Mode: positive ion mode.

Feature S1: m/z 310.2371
110.0601 43 C6H8NO+
126.0540 45 C6H8NO2+
128.0697 36 C6H10NO2+
140.0695 140 C7H10NO2+
152.0696 27 C8H10NO2+
166.0858 87 C9H12NO2+
310.2369 999 C18H32NO3+ precursor
Interpretation: Tentatively CCCCCCCCCCCC(=O)c1c(O)c(C)n(C)c1O or a related isomer (C18H31NO3, [M+H]+). Eluted at 910 s.
Candidates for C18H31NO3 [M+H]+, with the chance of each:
CCCCCCCCCCCC(=O)c1c(O)c(C)n(C)c1O: 0.42
2-dodecanimidoyl-3,4-dihydroxycyclohex-2-en-1-one, CCCCCCCCCCCC(=N)C1=C(O)C(O)CCC1=O: 0.03
none of these: 0.55

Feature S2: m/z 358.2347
86.0961 16 C5H12N+
104.0702 324 C4H10NO2+
105.0725 17
128.0701 28 C6H10NO2+
146.1163 23
154.0495 58 C7H8NO3+
172.0603 28
182.0800 20
342.2415 28
356.3150 37
358.2343 999 C20H33NNaO3+ precursor
Interpretation: Ion C20H33NNaO3+, likely [M+Na]+ of C20H33NO3; structure open. This ion alone may not settle the call. Eluted at 890 s.

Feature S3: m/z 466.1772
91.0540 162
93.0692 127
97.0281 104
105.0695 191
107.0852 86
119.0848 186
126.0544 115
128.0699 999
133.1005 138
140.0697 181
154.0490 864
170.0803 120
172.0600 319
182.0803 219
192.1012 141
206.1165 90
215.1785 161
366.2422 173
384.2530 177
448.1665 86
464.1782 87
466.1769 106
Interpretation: Fragments with one fitting formula: 133.1005 C10H13+, 119.0848 C9H11+, 107.0852 C8H11+, 105.0695 C8H9+, 93.0692 C7H9+, 91.0540 C7H7+. Commonly read as 91.0540 (benzyl or tropylium), though other structures fit. No confident formula. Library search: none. Eluted at 913 s.

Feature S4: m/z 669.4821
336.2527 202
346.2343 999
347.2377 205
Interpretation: Tentative formulas, best first: C40H65N2O6+ (score 0.16, explains 94%). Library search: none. Eluted at 896 s.

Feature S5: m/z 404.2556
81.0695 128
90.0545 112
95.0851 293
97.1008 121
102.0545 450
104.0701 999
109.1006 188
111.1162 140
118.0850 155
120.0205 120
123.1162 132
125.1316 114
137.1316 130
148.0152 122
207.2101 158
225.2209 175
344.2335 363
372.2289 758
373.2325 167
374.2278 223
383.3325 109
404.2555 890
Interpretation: Neutral losses: CH4O to 372.2289, C2H4O2 to 344.2335. Fragments with one fitting formula: 137.1316 C10H17+, 125.1316 C9H17+, 123.1162 C9H15+, 111.1162 C8H15+, 109.1006 C8H13+, 104.0701 C4H10NO2+, 102.0545 C4H8NO2+, 97.1008 C7H13+, 95.0851 C7H11+, 90.0545 C3H8NO2+, 81.0695 C6H9+. Tentative formulas, best first: C20H39NO5P+ (score 0.15, explains 86%). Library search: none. Eluted at 915 s.

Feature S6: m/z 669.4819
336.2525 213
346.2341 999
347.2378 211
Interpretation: Tentative formulas, best first: C40H65N2O6+ (score 0.24, explains 94%). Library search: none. Eluted at 895 s.

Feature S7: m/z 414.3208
83.0848 62 C6H11+
104.0701 405 C4H10NO2+
116.0701 70 C5H10NO2+
118.0856 999 C5H12NO2+
126.0540 74 C6H8NO2+
128.0695 56
154.0498 102 C7H8NO3+
172.0589 66
173.0956 82 C12H13O+
191.1060 59 C12H15O2+
237.2206 164 C16H29O+
322.2731 228 C20H36NO2+ (loss of C3H8O3)
323.2773 57
354.2991 739 C21H40NO3+ (loss of C2H4O2)
355.3030 177
372.3086 58 C21H42NO4+ (loss of C2H2O)
376.1438 94
378.1406 64
382.2948 90 C22H40NO4+ (loss of CH4O)
412.3312 106
414.3206 166 C23H44NO5+ precursor
Interpretation: Ion C23H44NO5+, likely [M+H]+ of C23H43NO5; structure open. Eluted at 901 s.

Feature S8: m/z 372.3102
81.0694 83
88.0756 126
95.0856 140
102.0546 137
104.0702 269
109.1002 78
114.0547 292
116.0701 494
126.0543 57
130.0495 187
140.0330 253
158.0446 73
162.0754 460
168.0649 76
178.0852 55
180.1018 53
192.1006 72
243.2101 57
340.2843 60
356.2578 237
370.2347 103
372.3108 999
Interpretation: Neutral losses: CH4O to 340.2843. Tentative formulas, best first: C21H42NO4+ (score 0.76, explains 79%). Assuming C21H42NO4+: main product ions: 340.2843 C20H38NO3+, 243.2101 C18H27+, 180.1018 C10H14NO2+, 162.0754 C6H12NO4+, 130.0495 C5H8NO3+, 126.0543 C6H8NO2+, 116.0701 C5H10NO2+, 114.0547 C5H8NO2+, 109.1002 C8H13+, 104.0702 C4H10NO2+, 102.0546 C4H8NO2+, 95.0856 C7H11+, 88.0756 C4H10NO+, 81.0694 C6H9+. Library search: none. Eluted at 913 s.

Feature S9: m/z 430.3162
104.0702 999 C4H10NO2+
105.0733 44
118.0858 47 C5H12NO2+
342.2996 52 C20H40NO3+ (loss of C3H4O3)
368.3149 58 C22H42NO3+ (loss of CH2O3)
370.2945 113 C21H40NO4+ (loss of C2H4O2)
398.2892 153 C22H40NO5+ (loss of CH4O)
430.3152 352 C23H44NO6+ precursor
Interpretation: Ion formula probably C23H44NO6+. Eluted at 913 s.

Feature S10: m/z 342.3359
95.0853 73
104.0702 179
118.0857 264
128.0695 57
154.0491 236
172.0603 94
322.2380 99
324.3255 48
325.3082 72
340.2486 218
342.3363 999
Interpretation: Ion C21H44NO2+, likely [M+H]+ of C21H43NO2; structure open. Eluted at 902 s.

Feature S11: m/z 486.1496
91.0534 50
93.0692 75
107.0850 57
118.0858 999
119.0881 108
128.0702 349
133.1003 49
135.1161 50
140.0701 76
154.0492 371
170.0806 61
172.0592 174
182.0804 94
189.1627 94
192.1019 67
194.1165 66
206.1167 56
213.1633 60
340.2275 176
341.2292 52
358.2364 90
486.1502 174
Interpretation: Fragments with one fitting formula: 118.0858 C5H12NO2+, 107.0850 C8H11+, 93.0692 C7H9+. No confident formula. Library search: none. Eluted at 904 s.

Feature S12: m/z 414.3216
90.0548 84 C3H8NO2+
95.0851 50 C7H11+
104.0703 508 C4H10NO2+
116.0703 65 C5H10NO2+
118.0858 999 C5H12NO2+
119.0874 73
126.0543 49 C6H8NO2+
128.0699 56 C6H10NO2+
154.0488 67
322.2741 74 C20H36NO2+ (loss of C3H8O3)
354.2996 345 C21H40NO3+ (loss of C2H4O2)
355.3023 78
356.2798 48 C20H38NO4+ (loss of C3H6O)
380.3159 74
384.2733 72 C21H38NO5+ (loss of C2H6)
394.3318 142
395.3338 44
412.1007 56
412.3407 330
414.3212 110 C23H44NO5+ precursor
Interpretation: Ion C23H44NO5+, likely [M+H]+ of C23H43NO5; structure open. Eluted at 891 s.

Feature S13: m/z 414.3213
83.0853 52 C6H11+
93.0699 45 C7H9+
97.1012 48 C7H13+
104.0703 366 C4H10NO2+
116.0703 90 C5H10NO2+
118.0856 999 C5H12NO2+
119.0889 70
121.1006 65 C9H13+
128.0699 58 C6H10NO2+
154.0494 61 C7H8NO3+
173.0950 65 C12H13O+
191.1060 73 C12H15O2+
237.2201 206 C16H29O+
322.2733 276 C20H36NO2+ (loss of C3H8O3)
323.2763 74
354.2994 825 C21H40NO3+ (loss of C2H4O2)
355.3024 203
372.3107 55 C21H42NO4+ (loss of C2H2O)
376.1445 55
382.2957 76 C22H40NO4+ (loss of CH4O)
412.3298 79
414.3199 170 C23H44NO5+ precursor
Interpretation: Ion C23H44NO5+, likely [M+H]+ of C23H43NO5; structure open. Eluted at 902 s.

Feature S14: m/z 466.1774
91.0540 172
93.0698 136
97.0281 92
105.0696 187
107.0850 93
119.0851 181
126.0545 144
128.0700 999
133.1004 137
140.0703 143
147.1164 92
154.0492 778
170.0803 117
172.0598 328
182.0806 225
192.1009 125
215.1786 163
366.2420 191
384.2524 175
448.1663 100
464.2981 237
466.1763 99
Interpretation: Neutral losses: H2O to 448.1663. Fragments with one fitting formula: 147.1164 C11H15+, 133.1004 C10H13+, 119.0851 C9H11+, 107.0850 C8H11+, 105.0696 C8H9+, 93.0698 C7H9+, 91.0540 C7H7+. Commonly read as 91.0540 (benzyl or tropylium), though other structures fit. No confident formula. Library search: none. Eluted at 910 s.

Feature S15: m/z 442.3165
90.0550 42 C3H8NO2+
104.0700 999 C4H10NO2+
380.3147 87 C23H42NO3+ (loss of CH2O3)
382.2944 96 C22H40NO4+ (loss of C2H4O2)
410.2897 116 C23H40NO5+ (loss of CH4O)
442.3158 245 C24H44NO6+ precursor
Interpretation: Ion formula probably C24H44NO6+. Eluted at 908 s.

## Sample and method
Organism: Melophlus (sponge)
Sample: extract: dichloromethane-methanol (1:1); setting: Guam; method: C18 reversed phase, positive ESI, Bruker ImpactII Qq-TOF; material: frozen sponge tissue
Data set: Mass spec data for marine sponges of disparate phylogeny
Keywords: Marine sponge, Natural products
Accession: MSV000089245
